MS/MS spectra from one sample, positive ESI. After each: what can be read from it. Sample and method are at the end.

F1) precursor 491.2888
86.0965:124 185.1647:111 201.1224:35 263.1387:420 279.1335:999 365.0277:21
Tentative composition C25H39N4O6+. A better scan would help confirm this. Elutes at 2.3 min.
Annotated peaks: 86.0965: C5H12N+; 185.1647: C10H21N2O+; 263.1387: C14H19N2O3+; 279.1335: C14H19N2O4+

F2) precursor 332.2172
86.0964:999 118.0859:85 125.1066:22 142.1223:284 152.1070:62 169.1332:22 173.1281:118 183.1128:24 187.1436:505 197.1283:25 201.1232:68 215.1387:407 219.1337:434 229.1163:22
[M+H]+ of C15H29N3O5; a weak lead is Ile-Thr-Val, CCC(C)C(N)C(=O)NC(C(=O)NC(C(=O)O)C(C)C)C(C)O or something close to it. Elutes at 1.9 min.
Annotated peaks: 86.0964: C5H12N+; 118.0859: C5H12NO2+; 142.1223: C8H16NO+ (C7H14N2O4 lost); 152.1070: C9H14NO+ (C6H16N2O4 lost); 173.1281: C8H17N2O2+ (C7H13NO3 lost); 187.1436: C9H19N2O2+ (C6H11NO3 lost); 201.1232: C9H17N2O3+ (C6H13NO2 lost); 215.1387: C10H19N2O3+ (C5H11NO2 lost); 219.1337: C9H19N2O4+ (C6H11NO lost)
Chance of each structure for C15H29N3O5 [M+H]+: Ile-Thr-Val, CCC(C)C(N)C(=O)NC(C(=O)NC(C(=O)O)C(C)C)C(C)O 41%; Leu-Thr-Val, CC(C)CC(N)C(=O)NC(C(=O)NC(C(=O)O)C(C)C)C(C)O 7%; not listed 52%

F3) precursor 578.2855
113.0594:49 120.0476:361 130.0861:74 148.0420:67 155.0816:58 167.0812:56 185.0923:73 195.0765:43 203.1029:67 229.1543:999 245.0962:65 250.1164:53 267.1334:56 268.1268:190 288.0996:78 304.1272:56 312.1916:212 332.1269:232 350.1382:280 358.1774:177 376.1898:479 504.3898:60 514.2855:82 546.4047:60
Tentative composition C24H44N5O9S+. Elutes at 1.7 min.
Annotated peaks: 113.0594: C6H9O2+; 120.0476: C4H10NOS+; 130.0861: C6H12NO2+; 148.0420: C5H10NO2S+; 155.0816: C7H11N2O2+; 167.0812: C8H11N2O2+; 185.0923: C8H13N2O3+; 195.0765: C9H11N2O3+; 203.1029: C8H15N2O4+; 229.1543: C11H21N2O3+; 267.1334: C13H19N2O4+; 288.0996: C11H18N3O4S+; 304.1272: C7H22N5O6S+; 312.1916: C15H26N3O4+; 332.1269: C13H22N3O5S+; 350.1382: C13H24N3O6S+; 376.1898: C16H30N3O5S+; 514.2855: C23H40N5O8+ (CH4OS lost)

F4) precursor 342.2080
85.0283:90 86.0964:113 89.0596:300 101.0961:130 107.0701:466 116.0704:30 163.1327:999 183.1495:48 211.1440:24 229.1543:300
Fragments with one fitting formula: 163.1327 C8H19O3+, 107.0701 C4H11O3+, 101.0961 C6H13O+, 89.0596 C4H9O2+, 86.0964 C5H12N+, 85.0283 C4H5O2+. Possible markers: 89.0596 (polyethylene glycol unit). No formula scored well. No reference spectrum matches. Elutes at 2.2 min.

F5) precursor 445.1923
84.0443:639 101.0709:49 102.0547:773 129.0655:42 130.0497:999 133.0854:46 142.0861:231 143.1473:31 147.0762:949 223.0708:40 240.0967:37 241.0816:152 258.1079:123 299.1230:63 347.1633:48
Reads as magnesium adduct ion (MgC16H36NO9Cl+). Elutes at 1.7 min.

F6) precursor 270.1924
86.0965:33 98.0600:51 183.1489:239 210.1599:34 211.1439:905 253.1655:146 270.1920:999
[M+H]+ of C12H23N5O2; a weak lead is cyclo(L-Leu-Arg), CC(C)CC1NC(=O)C(CCCNC(=N)N)NC1=O or something close to it. Elutes at 0.9 min.
Annotated peaks: 98.0600: C5H8NO+ (C7H16N4O lost); 183.1489: C10H19N2O+ (C2H5N3O lost); 211.1439: C11H19N2O2+ (CH5N3 lost); 253.1655: C12H21N4O2+ (NH3 lost); 270.1920: C12H24N5O2+ precursor
Chance of each structure for C12H23N5O2 [M+H]+: cyclo(L-Leu-Arg), CC(C)CC1NC(=O)C(CCCNC(=N)N)NC1=O 36%; CCC(C)C1NC(=O)C(CCCNC(=N)N)NC1=O (in silico) 8%; not listed 56%

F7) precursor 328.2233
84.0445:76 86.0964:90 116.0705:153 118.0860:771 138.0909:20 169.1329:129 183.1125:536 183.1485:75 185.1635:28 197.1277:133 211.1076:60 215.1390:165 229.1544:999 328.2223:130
[M+H]+ of C16H29N3O4; a weak lead is Ile-Pro-Val, CCC(C)C(N)C(=O)N1CCCC1C(=O)NC(C(=O)O)C(C)C or something close to it. Elutes at 2.0 min.
Annotated peaks: 84.0445: C4H6NO+; 86.0964: C5H12N+; 116.0705: C5H10NO2+; 118.0860: C5H12NO2+; 169.1329: C9H17N2O+ (C7H13NO3 lost); 183.1125: C9H15N2O2+ (C7H15NO2 lost); 183.1485: C10H19N2O+ (C6H11NO3 lost); 197.1277: C10H17N2O2+ (C6H13NO2 lost); 211.1076: C10H15N2O3+ (C6H15NO lost); 215.1390: C10H19N2O3+ (C6H11NO lost); 229.1544: C11H21N2O3+ (C5H9NO lost); 328.2223: C16H30N3O4+ precursor
Chance of each structure for C16H29N3O4 [M+H]+: CCC(C)C(NC(=O)C1CCCN1C(=O)C(N)C(C)C)C(=O)O 29%; Diprotin B, CC(C)CC(NC(=O)C1CCCN1C(=O)C(N)C(C)C)C(=O)O 26%; Ile-Pro-Val, CCC(C)C(N)C(=O)N1CCCC1C(=O)NC(C(=O)O)C(C)C 5%; not listed 40%

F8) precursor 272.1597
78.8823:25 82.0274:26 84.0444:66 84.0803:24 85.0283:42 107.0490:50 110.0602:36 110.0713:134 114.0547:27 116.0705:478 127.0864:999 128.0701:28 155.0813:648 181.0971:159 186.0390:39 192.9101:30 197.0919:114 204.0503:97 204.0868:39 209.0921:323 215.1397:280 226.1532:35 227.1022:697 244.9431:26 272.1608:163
[M+H]+ of C12H21N3O4; probably Gly-Pro-Val, CC(C)C(NC(=O)C1CCCN1C(=O)CN)C(=O)O or a near isomer. Class: Polypeptides. Elutes at 0.6 min.
Annotated peaks: 84.0444: C4H6NO+ (C8H16N2O3 lost); 85.0283: C4H5O2+ (C8H17N3O2 lost); 107.0490: C7H7O+ (C5H15N3O3 lost); 110.0713: C5H8N3+ (C7H14O4 lost); 116.0705: C5H10NO2+ (C7H12N2O2 lost); 127.0864: C6H11N2O+ (C6H11NO3 lost); 155.0813: C7H11N2O2+ (C5H11NO2 lost); 181.0971: C9H13N2O2+ (C3H9NO2 lost); 197.0919: C9H13N2O3+ (C3H9NO lost); 209.0921: C10H13N2O3+ (C2H9NO lost); 215.1397: C10H19N2O3+ (C2H3NO lost); 227.1022: C10H15N2O4+ (C2H7N lost); 272.1608: C12H22N3O4+ precursor
Chance of each structure for C12H21N3O4 [M+H]+: Gly-Pro-Val, CC(C)C(NC(=O)C1CCCN1C(=O)CN)C(=O)O 70%; not listed 30%

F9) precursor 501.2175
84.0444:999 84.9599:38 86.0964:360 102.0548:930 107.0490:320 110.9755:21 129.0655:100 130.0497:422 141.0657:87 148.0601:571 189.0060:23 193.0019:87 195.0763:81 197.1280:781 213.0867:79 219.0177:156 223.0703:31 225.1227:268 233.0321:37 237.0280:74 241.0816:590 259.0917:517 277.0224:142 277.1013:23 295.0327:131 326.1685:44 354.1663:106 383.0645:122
Ion C21H33N4O10+, likely [M+H]+ of C21H32N4O10; structure open. Elutes at 1.9 min.
Annotated peaks: 84.0444: C4H6NO+; 86.0964: C5H12N+; 102.0548: C4H8NO2+; 107.0490: C7H7O+; 129.0655: C5H9N2O2+; 130.0497: C5H8NO3+; 141.0657: C6H9N2O2+; 148.0601: C5H10NO4+; 195.0763: C9H11N2O3+; 197.1280: C10H17N2O2+; 213.0867: C9H13N2O4+; 225.1227: C11H17N2O3+; 241.0816: C10H13N2O5+; 259.0917: C10H15N2O6+; 295.0327: C12H9NO8+•; 354.1663: C16H24N3O6+ (C5H9NO4 lost)
Chance of each structure for C21H32N4O10 [M+H]+: CC(C)CC(NC(=O)C1CCC(=O)N1)C(=O)NC(CCC(=O)O)C(=O)NC(CCC(=O)O)C(=O)O (in silico) 13%; CCC(C)C(NC(=O)C1CCC(=O)N1)C(=O)NC(CCC(=O)O)C(=O)NC(CCC(=O)O)C(=O)O (in silico) 5%; not listed 82%

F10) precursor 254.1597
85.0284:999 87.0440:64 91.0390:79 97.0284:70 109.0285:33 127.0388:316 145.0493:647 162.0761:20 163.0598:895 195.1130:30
Ion C10H24NO6+, likely [M+NH4]+ of C10H20O6; structure open. Elutes at 1.7 min.

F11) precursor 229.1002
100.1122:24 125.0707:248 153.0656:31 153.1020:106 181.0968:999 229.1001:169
[M+H]+ of C10H16N2O2S; a weak lead is cyclo(methionylpropyl), CSCCC1NC(=O)C2CCCN2C1=O or something close to it. Elutes at 1.7 min.
Annotated peaks: 125.0707: C6H9N2O+ (C4H8OS lost); 153.1020: C8H13N2O+ (C2H4OS lost); 181.0968: C9H13N2O2+ (CH4S lost); 229.1001: C10H17N2O2S+ precursor
Chance of each structure for C10H16N2O2S [M+H]+: cyclo(methionylpropyl), CSCCC1NC(=O)C2CCCN2C1=O 59%; not listed 41%

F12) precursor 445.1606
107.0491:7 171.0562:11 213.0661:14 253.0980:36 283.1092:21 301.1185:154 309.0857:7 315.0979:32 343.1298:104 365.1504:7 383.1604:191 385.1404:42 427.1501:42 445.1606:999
Reads as metal adduct ion. Elutes at 2.0 min.

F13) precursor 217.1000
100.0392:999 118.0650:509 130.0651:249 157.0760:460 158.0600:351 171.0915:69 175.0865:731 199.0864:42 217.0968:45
Fragments with one fitting formula: 100.0392 C4H6NO2+. No formula scored well. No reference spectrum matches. Elutes at 2.4 min.

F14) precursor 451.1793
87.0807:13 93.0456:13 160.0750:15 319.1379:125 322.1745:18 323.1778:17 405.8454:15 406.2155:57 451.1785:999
Mass differences fit C5H8O4 to 319.1379. Fragments with one fitting formula: 87.0807 C5H11O+. No formula scored well. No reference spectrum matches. Elutes at 1.2 min.

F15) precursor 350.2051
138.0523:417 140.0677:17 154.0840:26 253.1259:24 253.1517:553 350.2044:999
Ion C16H29N3NaO4+, likely [M+Na]+ of C16H29N3O4; structure open. Elutes at 1.7 min.
Annotated peaks: 138.0523: C5H9NNaO2+; 154.0840: C6H13NNaO2+ (C10H16N2O2 lost); 253.1517: C11H22N2NaO3+ (C5H7NO lost); 350.2044: C16H29N3NaO4+ precursor
Chance of each structure for C16H29N3O4 [M+Na]+: Val-Leu-Pro, CC(C)CC(NC(=O)C(N)C(C)C)C(=O)N1CCCC1C(=O)O 22%; Val-Ile-Pro, CCC(C)C(NC(=O)C(N)C(C)C)C(=O)N1CCCC1C(=O)O 14%; not listed 64%

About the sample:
Species: Cucumis melo and Bacillus subtilis
Mass spectrometer: Q Exactive
Preparation in this study: Root extracts from bacterized melon seeds after 5 days, analysed by LC-MS/MS on a Q Exactive.
Sample metadata: material: seed root; genotype: pps knockout; setting: root position: mitad; time: 5 days
Project: Bacterized roots 3
